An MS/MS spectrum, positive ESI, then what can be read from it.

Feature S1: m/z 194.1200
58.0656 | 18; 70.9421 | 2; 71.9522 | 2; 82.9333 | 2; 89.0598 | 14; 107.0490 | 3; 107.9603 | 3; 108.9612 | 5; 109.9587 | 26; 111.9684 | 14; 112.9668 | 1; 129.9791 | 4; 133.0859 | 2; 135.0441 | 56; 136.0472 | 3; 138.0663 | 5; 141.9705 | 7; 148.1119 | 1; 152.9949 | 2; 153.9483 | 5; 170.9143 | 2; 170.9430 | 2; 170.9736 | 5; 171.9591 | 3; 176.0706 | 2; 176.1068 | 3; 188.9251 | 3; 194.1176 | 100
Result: By mass alone: 89.0598 C4H9O2+, 58.0656 C3H8N+. No formula scored well. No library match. Eluted at 37 s.

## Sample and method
Source: Mus musculus
MS platform: Q Exactive
Study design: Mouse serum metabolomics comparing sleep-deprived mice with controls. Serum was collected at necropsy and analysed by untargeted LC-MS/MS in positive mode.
Material: serum
Strain: C57BL/6N
Method: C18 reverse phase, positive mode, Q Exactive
Treatment: sleep deprivation
Extract: methanol-water (4:1)
Dataset: ONR Primary - plasma
